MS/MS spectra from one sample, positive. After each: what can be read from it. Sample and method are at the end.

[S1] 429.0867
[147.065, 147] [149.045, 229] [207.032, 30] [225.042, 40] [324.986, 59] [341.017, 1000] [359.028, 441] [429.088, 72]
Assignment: Reads as siloxane background ion. Confidence 0.95. RT = 21.4 min

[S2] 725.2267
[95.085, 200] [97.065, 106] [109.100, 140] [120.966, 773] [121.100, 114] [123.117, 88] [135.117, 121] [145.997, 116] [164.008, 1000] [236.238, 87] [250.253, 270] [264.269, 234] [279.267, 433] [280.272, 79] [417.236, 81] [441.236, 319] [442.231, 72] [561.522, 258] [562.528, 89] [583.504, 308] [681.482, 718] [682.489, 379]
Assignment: Best ion formula, uncertain: C33H41O18+. A better scan would help confirm this. Some main peaks are unassigned, so the spectrum may be mixed. RT = 21.5 min

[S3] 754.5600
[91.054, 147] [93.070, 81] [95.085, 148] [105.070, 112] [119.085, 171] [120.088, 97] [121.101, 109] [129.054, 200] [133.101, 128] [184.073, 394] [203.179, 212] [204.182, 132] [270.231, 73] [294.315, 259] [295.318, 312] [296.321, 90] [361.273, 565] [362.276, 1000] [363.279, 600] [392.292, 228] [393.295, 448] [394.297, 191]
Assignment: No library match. Formula: undetermined. Small ions: 133.101 C10H13+, 129.054 C6H9O3+, 121.101 C9H13+, 119.085 C9H11+, 105.070 C8H9+, 95.085 C7H11+, 93.070 C7H9+, 91.054 C7H7+. RT = 21.6 min

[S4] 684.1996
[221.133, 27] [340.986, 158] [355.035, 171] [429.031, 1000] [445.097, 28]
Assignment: Reads as siloxane background ion. A better scan would help confirm this. Confidence 0.93. RT = 21.6 min

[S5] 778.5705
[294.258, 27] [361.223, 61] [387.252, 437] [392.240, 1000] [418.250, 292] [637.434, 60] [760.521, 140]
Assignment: Best ion formula, uncertain: C45H81NO7P+. A better scan would help confirm this. RT = 21.6 min

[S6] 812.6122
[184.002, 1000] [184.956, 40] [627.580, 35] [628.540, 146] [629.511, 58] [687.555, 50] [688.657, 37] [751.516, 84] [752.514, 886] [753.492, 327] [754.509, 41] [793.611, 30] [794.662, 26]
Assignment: Best ion formula, uncertain: C46H87NO8P+. A better scan would help confirm this. Some main peaks are unassigned, so the spectrum may be mixed. RT = 21.7 min

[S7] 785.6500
[183.991, 1000][C7H5O4P+•] [601.448, 33] [602.457, 21] [725.440, 219] [726.420, 129] [767.533, 135]
Assignment: A weak lead: SM 40:2;O2, C45H89N2O6P, [M+H]+. A better scan would help confirm this. Confidence 0.68. RT = 21.7 min

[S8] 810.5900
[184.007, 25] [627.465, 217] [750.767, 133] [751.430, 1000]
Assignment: Best ion formula, uncertain: C44H86NNaO8P+. A better scan would help confirm this. Some main peaks are unassigned, so the spectrum may be mixed. RT = 21.8 min

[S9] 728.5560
[337.276, 242][C24H35N+•] [392.281, 1000] [710.496, 104]
Assignment: Best ion formula, uncertain: C41H79NO7P+. Class: Glycerophospholipids. Confidence 0.82. RT = 21.8 min

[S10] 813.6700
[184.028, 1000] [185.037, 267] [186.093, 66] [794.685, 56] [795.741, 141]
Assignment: A weak lead: SM 42:3;O2, C47H91N2O6P, [M+H]+. What was isolated is the M+2 isotope of that ion. Confidence 0.54. RT = 22.0 min

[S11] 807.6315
[146.982, 103][C2H5NaO4P+] [584.576, 27] [602.586, 25] [624.568, 1000] [748.560, 407][C42H80NNaO6P+ (loss of C3H9N)] [807.636, 37][C45H89N2NaO6P+ precursor]
Assignment: A weak lead: SM 40:2;O2, C45H89N2O6P, [M+Na]+. Confidence 0.51. RT = 22.1 min

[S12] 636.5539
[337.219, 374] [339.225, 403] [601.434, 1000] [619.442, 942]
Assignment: The ion is C39H74NO5+. A better scan would help confirm this. Some main peaks are unassigned, so the spectrum may be mixed. RT = 22.2 min

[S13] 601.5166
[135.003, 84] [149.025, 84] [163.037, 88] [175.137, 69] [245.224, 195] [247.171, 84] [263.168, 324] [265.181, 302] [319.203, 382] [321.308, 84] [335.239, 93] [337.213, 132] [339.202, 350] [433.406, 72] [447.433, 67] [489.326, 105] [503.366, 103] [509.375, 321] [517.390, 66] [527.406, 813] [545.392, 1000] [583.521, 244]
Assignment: Best ion formula, uncertain: C39H69O4+. Some main peaks are unassigned, so the spectrum may be mixed. RT = 22.2 min

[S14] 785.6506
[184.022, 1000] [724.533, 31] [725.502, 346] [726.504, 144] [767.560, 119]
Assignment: Best ion formula, uncertain: C45H90N2O6P+. A better scan would help confirm this. Some main peaks are unassigned, so the spectrum may be mixed. RT = 22.3 min

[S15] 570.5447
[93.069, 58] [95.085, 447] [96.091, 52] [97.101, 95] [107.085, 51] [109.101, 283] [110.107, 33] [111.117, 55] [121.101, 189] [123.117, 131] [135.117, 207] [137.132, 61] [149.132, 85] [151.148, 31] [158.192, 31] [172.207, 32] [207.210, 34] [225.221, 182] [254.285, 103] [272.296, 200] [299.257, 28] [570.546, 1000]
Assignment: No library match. Ranked ion formulas (unconfirmed): C35H72NO4+ 0.35. Small ions: 151.148 C11H19+, 149.132 C11H17+, 137.132 C10H17+, 135.117 C10H15+, 123.117 C9H15+, 121.101 C9H13+, 111.117 C8H15+, 109.101 C8H13+, 107.085 C8H11+, 97.101 C7H13+, 95.085 C7H11+, 93.069 C7H9+. RT = 22.5 min

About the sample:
Sample origin: Homo sapiens
Acquired on: LTQ Velos ETD
Study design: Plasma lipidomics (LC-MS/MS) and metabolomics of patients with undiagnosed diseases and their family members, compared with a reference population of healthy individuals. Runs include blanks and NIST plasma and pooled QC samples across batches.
Method: LC-MS/MS lipidomics, positive mode
Material: blood plasma
Clinical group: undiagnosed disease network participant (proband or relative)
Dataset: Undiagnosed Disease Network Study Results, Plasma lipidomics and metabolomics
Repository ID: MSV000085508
